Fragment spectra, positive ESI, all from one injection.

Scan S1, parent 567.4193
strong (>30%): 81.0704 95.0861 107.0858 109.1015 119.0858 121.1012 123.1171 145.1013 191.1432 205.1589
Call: Low-mass fragments fit 95.0861 C7H11+, 81.0704 C6H9+. Eluted at 10.8 min.

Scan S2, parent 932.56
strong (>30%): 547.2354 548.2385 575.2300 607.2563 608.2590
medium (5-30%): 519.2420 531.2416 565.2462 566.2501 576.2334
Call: No annotation. Eluted at 10.8 min.

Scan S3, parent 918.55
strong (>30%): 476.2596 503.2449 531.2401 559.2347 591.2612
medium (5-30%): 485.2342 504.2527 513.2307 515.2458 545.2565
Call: Ion formula probably C55H73N4O8+. What was isolated is the M+1 isotope of that ion. Confidence 0.59. Eluted at 10.8 min.

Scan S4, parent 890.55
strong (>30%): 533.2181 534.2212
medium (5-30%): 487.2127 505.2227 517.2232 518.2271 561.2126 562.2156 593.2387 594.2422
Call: Ion C54H73N4O7+, likely [M+H]+ of C54H72N4O7; structure open. What was isolated is the M+1 isotope of that ion. Confidence 0.80. Eluted at 10.8 min.

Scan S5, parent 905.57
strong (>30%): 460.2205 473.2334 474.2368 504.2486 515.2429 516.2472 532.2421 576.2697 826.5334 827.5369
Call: Ion formula probably C55H75N4O7+. What was isolated is the M+2 isotope of that ion. Confidence 0.71. Eluted at 10.8 min.

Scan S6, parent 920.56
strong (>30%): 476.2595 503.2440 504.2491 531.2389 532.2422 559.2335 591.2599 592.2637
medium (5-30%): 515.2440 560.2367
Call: Ion C55H75N4O8+, likely [M+H]+ of C55H74N4O8; structure open. What was isolated is the M+1 isotope of that ion. Confidence 0.75. Eluted at 10.8 min.

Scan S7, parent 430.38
strong (>30%): 165.0910
medium (5-30%): 57.0706 71.0861 163.1115 164.0831 166.0944 167.0706 177.0911 191.1066 205.1223
Call: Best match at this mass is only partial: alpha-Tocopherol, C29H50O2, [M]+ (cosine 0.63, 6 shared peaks). Low-mass fragments fit 71.0861 C5H11+, 57.0706 C4H9+. Eluted at 10.8 min.

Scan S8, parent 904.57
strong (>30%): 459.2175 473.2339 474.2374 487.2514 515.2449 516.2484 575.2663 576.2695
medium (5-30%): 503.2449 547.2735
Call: Ion C55H75N4O7+, likely [M+H]+ of C55H74N4O7; structure open. What was isolated is the M+1 isotope of that ion. Confidence 0.80. Eluted at 10.8 min.

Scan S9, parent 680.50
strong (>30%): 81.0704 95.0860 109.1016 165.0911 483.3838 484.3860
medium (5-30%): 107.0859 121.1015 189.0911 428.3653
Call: Low-mass fragments fit 95.0860 C7H11+, 81.0704 C6H9+. Eluted at 10.8 min.

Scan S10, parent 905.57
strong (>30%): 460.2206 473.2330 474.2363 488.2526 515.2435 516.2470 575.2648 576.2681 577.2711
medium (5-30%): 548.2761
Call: Ion formula probably C55H75N4O7+. What was isolated is the M+2 isotope of that ion. Confidence 0.73. Eluted at 10.8 min.

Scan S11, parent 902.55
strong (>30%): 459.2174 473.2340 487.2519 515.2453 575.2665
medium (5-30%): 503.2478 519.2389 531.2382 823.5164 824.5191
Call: Ion C55H73N4O7+, likely [M+H]+ of C55H72N4O7; structure open. What was isolated is the M+1 isotope of that ion. Confidence 0.73. Eluted at 10.9 min.

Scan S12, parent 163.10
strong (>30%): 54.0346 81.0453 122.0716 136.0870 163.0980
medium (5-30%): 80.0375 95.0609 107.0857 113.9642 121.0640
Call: Low-mass fragments fit 95.0609 C5H7N2+, 81.0453 C4H5N2+, 54.0346 C3H4N+. Eluted at 10.9 min.

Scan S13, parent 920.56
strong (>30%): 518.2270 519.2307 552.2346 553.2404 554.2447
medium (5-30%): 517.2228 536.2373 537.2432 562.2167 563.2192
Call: Ion formula probably C55H75N4O8+. What was isolated is the M+1 isotope of that ion. Confidence 0.61. Eluted at 10.9 min.

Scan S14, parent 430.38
strong (>30%): 165.0915
medium (5-30%): 57.0708 71.0863 149.0965 163.1122 164.0837 166.0948 177.0914 191.1074 205.1227
Call: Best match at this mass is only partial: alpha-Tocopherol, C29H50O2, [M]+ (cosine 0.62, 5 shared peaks). Low-mass fragments fit 71.0863 C5H11+, 57.0708 C4H9+. Eluted at 10.9 min.

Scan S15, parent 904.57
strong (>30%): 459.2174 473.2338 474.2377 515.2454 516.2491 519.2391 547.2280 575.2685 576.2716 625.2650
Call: Ion C55H75N4O7+, likely [M+H]+ of C55H74N4O7; structure open. What was isolated is the M+1 isotope of that ion. Confidence 0.82. Eluted at 10.9 min.

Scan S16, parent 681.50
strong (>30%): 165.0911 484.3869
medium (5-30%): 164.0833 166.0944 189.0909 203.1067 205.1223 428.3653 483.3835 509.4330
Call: Not annotated. Eluted at 10.9 min.

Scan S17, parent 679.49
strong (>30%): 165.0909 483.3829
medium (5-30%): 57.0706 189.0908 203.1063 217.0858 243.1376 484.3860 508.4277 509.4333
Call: Low-mass fragments fit 57.0706 C4H9+. Eluted at 10.9 min.

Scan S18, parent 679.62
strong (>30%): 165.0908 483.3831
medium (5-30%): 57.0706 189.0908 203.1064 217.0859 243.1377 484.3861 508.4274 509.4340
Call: Low-mass fragments fit 57.0706 C4H9+. Eluted at 10.9 min.

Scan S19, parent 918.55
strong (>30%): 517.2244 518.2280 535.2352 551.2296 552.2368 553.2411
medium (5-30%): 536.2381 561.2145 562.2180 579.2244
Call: Ion formula probably C55H73N4O8+. Likely class: Tetrapyrroles and derivatives. What was isolated is the M+1 isotope of that ion. Confidence 0.71. Eluted at 10.9 min.

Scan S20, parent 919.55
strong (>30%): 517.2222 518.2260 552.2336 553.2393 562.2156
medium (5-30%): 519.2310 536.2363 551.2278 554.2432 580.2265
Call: No confident match or formula. Eluted at 10.9 min.

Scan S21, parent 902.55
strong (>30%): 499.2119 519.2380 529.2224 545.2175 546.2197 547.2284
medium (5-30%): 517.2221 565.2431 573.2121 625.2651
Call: Ion C55H73N4O7+, likely [M+H]+ of C55H72N4O7; structure open. What was isolated is the M+1 isotope of that ion. Confidence 0.79. Eluted at 10.9 min.

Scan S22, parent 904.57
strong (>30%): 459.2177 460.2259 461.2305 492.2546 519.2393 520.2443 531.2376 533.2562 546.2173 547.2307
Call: Ion formula probably C55H75N4O7+. What was isolated is the M+1 isotope of that ion. Confidence 0.62. Eluted at 10.9 min.

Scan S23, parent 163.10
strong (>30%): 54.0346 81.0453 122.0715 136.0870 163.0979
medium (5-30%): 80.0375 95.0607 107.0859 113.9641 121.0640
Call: Low-mass fragments fit 81.0453 C4H5N2+, 54.0346 C3H4N+. Eluted at 10.9 min.

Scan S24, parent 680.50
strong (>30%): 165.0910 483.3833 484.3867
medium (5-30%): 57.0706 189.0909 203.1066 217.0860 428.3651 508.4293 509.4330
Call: Low-mass fragments fit 57.0706 C4H9+. Eluted at 10.9 min.

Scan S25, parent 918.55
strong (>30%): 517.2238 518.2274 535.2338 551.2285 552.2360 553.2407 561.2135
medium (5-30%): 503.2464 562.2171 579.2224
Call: Ion formula probably C55H73N4O8+. What was isolated is the M+1 isotope of that ion. Confidence 0.72. Eluted at 11.0 min.

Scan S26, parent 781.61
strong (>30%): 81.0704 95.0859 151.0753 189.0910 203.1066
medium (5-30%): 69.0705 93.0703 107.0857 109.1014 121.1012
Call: Low-mass fragments fit 81.0704 C6H9+, 69.0705 C5H9+. Eluted at 11.0 min.

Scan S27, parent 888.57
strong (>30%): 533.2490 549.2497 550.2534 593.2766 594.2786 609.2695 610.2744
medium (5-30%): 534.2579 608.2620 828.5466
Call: Ion formula probably C55H75N4O6+. What was isolated is the M+1 isotope of that ion. Confidence 0.73. Eluted at 11.0 min.

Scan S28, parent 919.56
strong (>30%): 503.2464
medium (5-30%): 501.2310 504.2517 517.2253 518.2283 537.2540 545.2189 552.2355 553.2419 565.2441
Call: No confident match or formula. Eluted at 11.0 min.

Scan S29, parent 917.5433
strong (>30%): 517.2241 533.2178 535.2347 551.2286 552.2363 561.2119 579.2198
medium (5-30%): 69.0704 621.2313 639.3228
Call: Low-mass fragments fit 69.0704 C5H9+. Eluted at 11.0 min.

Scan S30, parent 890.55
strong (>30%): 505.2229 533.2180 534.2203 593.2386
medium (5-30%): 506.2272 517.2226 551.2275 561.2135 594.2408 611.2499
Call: Ion formula probably C54H73N4O7+. What was isolated is the M+1 isotope of that ion. Confidence 0.58. Eluted at 11.0 min.

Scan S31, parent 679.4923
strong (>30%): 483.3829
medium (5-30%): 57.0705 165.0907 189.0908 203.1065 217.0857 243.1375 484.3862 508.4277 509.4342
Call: Low-mass fragments fit 57.0705 C4H9+. Eluted at 11.0 min.

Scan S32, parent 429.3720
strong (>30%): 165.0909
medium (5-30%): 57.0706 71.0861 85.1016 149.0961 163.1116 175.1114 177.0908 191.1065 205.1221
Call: Low-mass fragments fit 85.1016 C6H13+, 71.0861 C5H11+, 57.0706 C4H9+. Eluted at 11.0 min.

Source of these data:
Source: Euphorbiaceae
Mass spectrometer: Q-Exactive Plus
Preparation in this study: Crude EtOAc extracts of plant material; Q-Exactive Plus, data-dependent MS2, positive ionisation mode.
Run details: extract: ethyl acetate; method: Q-Exactive Plus, ddMS2, positive mode; setting: New Caledonia; material: plant crude extract
Dataset: New Caledonian Euphorbiaceae part1
